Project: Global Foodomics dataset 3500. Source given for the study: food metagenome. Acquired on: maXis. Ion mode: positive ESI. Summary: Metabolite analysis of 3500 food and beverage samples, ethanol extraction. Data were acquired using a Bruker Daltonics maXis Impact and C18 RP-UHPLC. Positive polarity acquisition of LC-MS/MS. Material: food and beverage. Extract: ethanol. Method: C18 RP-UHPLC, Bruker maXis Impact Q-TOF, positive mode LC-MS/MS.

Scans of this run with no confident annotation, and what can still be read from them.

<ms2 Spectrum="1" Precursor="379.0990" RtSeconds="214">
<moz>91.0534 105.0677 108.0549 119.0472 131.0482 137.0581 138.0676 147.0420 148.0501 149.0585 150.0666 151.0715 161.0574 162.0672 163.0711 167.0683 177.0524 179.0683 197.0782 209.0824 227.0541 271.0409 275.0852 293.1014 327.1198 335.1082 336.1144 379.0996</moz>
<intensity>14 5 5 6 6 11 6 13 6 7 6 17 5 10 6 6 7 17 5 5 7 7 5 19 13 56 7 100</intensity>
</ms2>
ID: Neutral losses: CO2 to 335.1082. Likely formula C16H20O9 ([M+Na]+, ion C16H20NaO9+). This scan alone may not settle the call.
Structure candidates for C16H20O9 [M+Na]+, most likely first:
- O=C(O)CC(=O)OCC1OC(OCc2ccccc2)C(O)C(O)C1O 29%
- Cc1ccc(OC2OC(COC(=O)CC(=O)O)C(O)C(O)C2O)cc1 (in silico) 4%
- none of these 67%

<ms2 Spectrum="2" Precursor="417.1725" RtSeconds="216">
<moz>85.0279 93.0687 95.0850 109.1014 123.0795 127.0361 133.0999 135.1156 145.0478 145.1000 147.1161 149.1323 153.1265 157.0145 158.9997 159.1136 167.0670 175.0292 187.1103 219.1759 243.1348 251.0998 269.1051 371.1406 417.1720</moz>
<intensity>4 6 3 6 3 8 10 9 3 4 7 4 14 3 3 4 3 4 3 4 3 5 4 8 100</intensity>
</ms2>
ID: Neutral losses: C12H20O10 to 93.0687. Ion formula probably C19H29O10+. This scan alone may not settle the call.
Structure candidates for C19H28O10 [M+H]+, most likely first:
- Phenylethyl primeveroside, OC1COC(OCC2OC(OCCc3ccccc3)C(O)C(O)C2O)C(O)C1O 10%
- none of these 90%

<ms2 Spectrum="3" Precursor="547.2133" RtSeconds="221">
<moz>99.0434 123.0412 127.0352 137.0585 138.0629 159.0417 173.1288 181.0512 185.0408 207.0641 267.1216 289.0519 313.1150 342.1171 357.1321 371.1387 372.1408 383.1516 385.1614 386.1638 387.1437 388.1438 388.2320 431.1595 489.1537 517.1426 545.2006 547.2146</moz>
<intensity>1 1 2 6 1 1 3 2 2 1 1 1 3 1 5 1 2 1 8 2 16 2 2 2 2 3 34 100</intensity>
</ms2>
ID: Neutral losses: C6H10O5 to 385.1614. Likely formula C26H36O11 ([M+Na]+, ion C26H36NaO11+). This scan alone may not settle the call.
Structure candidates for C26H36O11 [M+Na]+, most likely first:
- Gibberellin A38 glucosyl ester, C=C1CC23CC1(O)CCC2C12CCC(O)C(C)(C(=O)OC1)C2C3C(=O)OC1OC(CO)C(O)C(O)C1O 10%
- Secoisolariciresinol monoglucoside, COc1cc(CC(CO)C(COC2OC(CO)C(O)C(O)C2O)Cc2ccc(O)c(OC)c2)ccc1O 3%
- none of these 87%

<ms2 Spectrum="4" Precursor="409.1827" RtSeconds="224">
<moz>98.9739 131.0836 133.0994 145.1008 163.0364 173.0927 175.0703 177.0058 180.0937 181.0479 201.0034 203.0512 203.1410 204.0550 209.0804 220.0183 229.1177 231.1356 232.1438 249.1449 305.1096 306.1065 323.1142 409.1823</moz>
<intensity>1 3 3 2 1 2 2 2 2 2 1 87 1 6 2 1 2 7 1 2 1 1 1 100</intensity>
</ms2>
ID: Likely formula C19H30O8 ([M+Na]+, ion C19H30NaO8+).
Structure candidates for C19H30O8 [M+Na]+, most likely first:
- Citroside A, CC(=O)C=C=C1C(C)(C)CC(O)CC1(C)OC1OC(CO)C(O)C(O)C1O 13%
- none of these 87%

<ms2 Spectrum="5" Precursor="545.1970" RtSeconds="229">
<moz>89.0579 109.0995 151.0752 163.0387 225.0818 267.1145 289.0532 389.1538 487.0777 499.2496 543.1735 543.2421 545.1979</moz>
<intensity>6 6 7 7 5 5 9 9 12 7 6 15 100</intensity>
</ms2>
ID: Ion formula probably C26H34NaO11+. This scan alone may not settle the call.

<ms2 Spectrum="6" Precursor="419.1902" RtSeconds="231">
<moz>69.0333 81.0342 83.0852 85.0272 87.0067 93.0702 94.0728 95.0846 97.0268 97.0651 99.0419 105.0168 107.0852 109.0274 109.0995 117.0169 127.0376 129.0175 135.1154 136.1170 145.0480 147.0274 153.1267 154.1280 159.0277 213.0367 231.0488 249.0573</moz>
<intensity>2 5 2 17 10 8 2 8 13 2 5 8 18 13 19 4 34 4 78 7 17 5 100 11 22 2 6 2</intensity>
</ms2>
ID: Likely formula C19H30O10 ([M+H]+, ion C19H31O10+).
Structure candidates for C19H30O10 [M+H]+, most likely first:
- CC(C)C1=CC(OC2OC(COC(=O)CC(=O)O)C(O)C(O)C2O)C(C)(O)CC1 13%
- CC(C)C1=C(OC2OC(COC(=O)CC(=O)O)C(O)C(O)C2O)CC(C)(O)CC1 5%
- none of these 82%

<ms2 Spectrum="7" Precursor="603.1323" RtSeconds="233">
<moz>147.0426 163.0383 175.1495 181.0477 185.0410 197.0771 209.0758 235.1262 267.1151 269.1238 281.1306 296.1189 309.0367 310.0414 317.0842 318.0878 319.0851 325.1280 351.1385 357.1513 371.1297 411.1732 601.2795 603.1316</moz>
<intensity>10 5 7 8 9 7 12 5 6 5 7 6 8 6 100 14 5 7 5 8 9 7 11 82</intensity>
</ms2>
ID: Ion formula probably C26H28NaO15+.

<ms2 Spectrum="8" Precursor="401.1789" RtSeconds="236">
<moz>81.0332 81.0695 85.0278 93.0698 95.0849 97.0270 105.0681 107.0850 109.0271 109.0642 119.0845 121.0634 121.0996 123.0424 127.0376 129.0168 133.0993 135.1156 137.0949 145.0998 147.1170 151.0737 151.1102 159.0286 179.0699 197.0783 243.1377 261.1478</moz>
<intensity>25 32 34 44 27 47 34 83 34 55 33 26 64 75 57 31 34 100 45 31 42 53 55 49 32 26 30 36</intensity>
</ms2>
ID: Fragment formulas: 151.1102 C10H15O+, 135.1156 C10H15+, 127.0376 C6H7O3+, 121.0996 C9H13+, 109.0642 C7H9O+, 107.0850 C8H11+. Likely formula C19H28O9 ([M+H]+, ion C19H29O9+).
